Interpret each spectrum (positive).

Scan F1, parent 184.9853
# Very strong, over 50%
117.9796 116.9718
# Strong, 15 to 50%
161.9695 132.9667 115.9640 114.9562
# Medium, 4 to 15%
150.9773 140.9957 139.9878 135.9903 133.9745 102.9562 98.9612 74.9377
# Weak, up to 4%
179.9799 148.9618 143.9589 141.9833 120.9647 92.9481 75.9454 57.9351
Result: Reads as inorganic or metal-containing ion. (p = 0.80). RT = 10.0 min

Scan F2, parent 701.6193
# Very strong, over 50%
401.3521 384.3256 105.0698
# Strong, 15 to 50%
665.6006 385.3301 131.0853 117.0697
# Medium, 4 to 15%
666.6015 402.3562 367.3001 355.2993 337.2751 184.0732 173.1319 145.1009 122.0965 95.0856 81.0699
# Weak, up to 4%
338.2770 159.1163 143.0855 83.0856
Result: Tentative composition C44H81N2O4+. (p = 0.64). RT = 10.0 min.
Structure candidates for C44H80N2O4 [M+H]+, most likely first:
  CCCCCCC(O)CCCCCCCCCCC(=O)NCc1cccc(CNC(=O)CCCCCCCCCCC(O)CCCCCC)c1: 32%
  CCCCCCC(O)CCCCCCCCCCC(=O)NCc1ccc(CNC(=O)CCCCCCCCCCC(O)CCCCCC)cc1: 8%
  CCC(O)CCCCCCCCCCCCCCC(=O)NCc1cccc(CNC(=O)CCCCCCCCCCCCCCC(O)CC)c1: 3%
  CCCC(O)CCCCCCCCCCCCCC(=O)NCc1cccc(CNC(=O)CCCCCCCCCCCCCC(O)CCC)c1: 3%
  something else: 54%
Assigned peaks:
  81.0699 C6H9+
  95.0856 C7H11+
  105.0698 C8H9+
  117.0697 C9H9+
  122.0965 C8H12N+
  131.0853 C10H11+
  145.1009 C11H13+
  173.1319 C13H17+
  337.2751 C21H37O3+
  355.2993 C25H39O+
  367.3001 C26H39O+
  384.3256 C26H42NO+
  401.3521 C26H45N2O+
  665.6006 C44H77N2O2+ (loss of 2 H2O)

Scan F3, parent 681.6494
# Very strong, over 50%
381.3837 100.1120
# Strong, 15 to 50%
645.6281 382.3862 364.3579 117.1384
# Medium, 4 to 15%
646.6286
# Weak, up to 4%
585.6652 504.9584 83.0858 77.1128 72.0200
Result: [M+H]+ of C42H84N2O4; a weak lead is CCCCCCC(O)CCCCCCCCCCC(=O)NCCCCCCNC(=O)CCCCCCCCCCC(O)CCCCCC or something close to it. Class: Fatty Acyls. (p = 0.58). RT = 10.0 min.
Structure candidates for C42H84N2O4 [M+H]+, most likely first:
  CCCCCCC(O)CCCCCCCCCCC(=O)NCCCCCCNC(=O)CCCCCCCCCCC(O)CCCCCC: 58%
  something else: 42%
Assigned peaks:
  100.1120 C6H14N+
  117.1384 C6H17N2+
  364.3579 C24H46NO+
  381.3837 C24H49N2O+
  645.6281 C42H81N2O2+ (loss of 2 H2O)

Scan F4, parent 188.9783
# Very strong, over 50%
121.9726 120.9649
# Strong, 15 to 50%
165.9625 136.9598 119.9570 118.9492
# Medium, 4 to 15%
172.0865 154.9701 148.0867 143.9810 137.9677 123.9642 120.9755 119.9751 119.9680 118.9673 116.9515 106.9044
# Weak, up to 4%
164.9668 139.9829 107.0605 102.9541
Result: Reads as inorganic or metal-containing ion. (p = 0.80). RT = 10.0 min

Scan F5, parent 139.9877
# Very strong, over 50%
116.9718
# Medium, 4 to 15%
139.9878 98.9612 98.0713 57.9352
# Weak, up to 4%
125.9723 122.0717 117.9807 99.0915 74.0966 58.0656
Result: Reads as nickel adduct ion (NiC4H6N2+). (p = 0.60). RT = 10.0 min

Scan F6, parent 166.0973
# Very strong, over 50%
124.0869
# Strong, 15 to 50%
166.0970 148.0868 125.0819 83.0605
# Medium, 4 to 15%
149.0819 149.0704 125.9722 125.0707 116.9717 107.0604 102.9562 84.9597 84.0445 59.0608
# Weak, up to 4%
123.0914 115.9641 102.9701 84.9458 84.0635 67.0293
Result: Likely formula C8H11N3O ([M+H]+, ion C8H12N3O+). (p = 0.87). RT = 10.1 min.
Structure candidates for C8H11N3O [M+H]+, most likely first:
  N-(2,5-dimethylpyrimidin-4-yl)acetamide, CC(=O)Nc1nc(C)ncc1C (in silico): 9%
  CC(=O)Nc1cnc(C)nc1C (in silico): 4%
  CC(=O)Nc1nc(C)cnc1C (in silico): 4%
  something else: 83%
Assigned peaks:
  59.0608 C2H7N2+
  83.0605 C4H7N2+ (loss of C4H5NO)
  84.0445 C4H6NO+ (loss of C4H6N2)
  107.0604 C6H7N2+ (loss of C2H5NO)
  124.0869 C6H10N3+ (loss of C2H2O)
  125.0707 C6H9N2O+ (loss of C2H3N)
  148.0868 C8H10N3+ (loss of H2O)
  149.0704 C8H9N2O+ (loss of NH3)
  166.0970 C8H12N3O+ precursor

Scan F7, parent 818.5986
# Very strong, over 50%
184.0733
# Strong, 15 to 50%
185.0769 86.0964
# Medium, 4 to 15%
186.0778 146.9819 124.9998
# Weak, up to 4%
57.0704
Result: Likely formula C48H84NO7P ([M+H]+, ion C48H85NO7P+). (p = 0.88). RT = 10.1 min.
Assigned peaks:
  86.0964 C5H12N+
  124.9998 C2H6O4P+
  184.0733 C5H15NO4P+

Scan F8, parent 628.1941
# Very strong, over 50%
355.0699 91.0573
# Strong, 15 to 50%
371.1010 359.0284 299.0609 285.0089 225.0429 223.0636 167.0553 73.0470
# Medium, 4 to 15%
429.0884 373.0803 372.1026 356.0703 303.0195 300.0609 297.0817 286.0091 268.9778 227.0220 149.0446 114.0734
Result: Reads as siloxane background ion. (p = 0.95). RT = 10.1 min

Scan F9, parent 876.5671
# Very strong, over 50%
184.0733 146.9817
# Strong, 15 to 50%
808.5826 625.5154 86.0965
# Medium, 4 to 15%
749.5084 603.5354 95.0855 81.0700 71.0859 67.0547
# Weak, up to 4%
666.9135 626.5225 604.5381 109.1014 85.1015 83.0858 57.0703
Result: Formula: undetermined. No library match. RT = 10.1 min

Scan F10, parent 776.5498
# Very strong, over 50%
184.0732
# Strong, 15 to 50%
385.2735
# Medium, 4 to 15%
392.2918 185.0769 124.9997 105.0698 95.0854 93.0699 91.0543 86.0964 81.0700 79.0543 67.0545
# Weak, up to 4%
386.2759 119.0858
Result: Formula: undetermined. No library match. RT = 10.2 min

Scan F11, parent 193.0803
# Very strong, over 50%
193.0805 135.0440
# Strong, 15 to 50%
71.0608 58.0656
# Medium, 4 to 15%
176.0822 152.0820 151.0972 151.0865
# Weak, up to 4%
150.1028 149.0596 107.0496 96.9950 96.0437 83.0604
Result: Formula: undetermined. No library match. RT = 10.2 min

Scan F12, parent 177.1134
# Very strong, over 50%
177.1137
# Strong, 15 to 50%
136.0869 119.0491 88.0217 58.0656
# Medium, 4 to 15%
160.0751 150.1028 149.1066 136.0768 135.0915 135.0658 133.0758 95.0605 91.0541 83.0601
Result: Ion formula C9H13N4+; adduct and structure open. A better scan would help confirm this. (p = 0.91). RT = 10.3 min.
Assigned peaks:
  58.0656 C3H8N+
  83.0601 C4H7N2+ (loss of C5H6N2)
  91.0541 C7H7+ (loss of C2H6N4)
  95.0605 C5H7N2+ (loss of C4H6N2)
  133.0758 C8H9N2+ (loss of CH4N2)
  135.0658 C6H7N4+ (loss of C3H6)
  135.0915 C8H11N2+ (loss of CH2N2)
  136.0869 C7H10N3+ (loss of C2H3N)
  150.1028 C8H12N3+ (loss of HCN)
  177.1137 C9H13N4+ precursor

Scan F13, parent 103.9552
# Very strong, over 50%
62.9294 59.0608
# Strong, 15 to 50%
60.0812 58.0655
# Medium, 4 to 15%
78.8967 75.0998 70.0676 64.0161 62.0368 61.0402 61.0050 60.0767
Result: Reads as inorganic or metal-containing ion. A better scan would help confirm this. (p = 0.72). RT = 10.3 min

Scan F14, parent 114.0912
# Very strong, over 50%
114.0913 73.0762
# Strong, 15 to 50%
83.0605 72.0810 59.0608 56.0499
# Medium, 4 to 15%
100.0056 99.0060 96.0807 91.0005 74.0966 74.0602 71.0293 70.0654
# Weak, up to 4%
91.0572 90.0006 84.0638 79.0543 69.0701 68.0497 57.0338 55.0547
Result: Likely formula C6H11NO ([M+H]+, ion C6H12NO+). RT = 10.3 min

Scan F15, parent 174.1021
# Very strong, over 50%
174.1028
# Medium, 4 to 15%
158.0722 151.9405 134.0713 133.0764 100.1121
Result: Tentative composition C10H12N3+. A better scan would help confirm this. RT = 10.3 min

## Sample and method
Instrument: Q Exactive
Method: Luna 1.6 um C18 PS
Run type: pooled QC
Study: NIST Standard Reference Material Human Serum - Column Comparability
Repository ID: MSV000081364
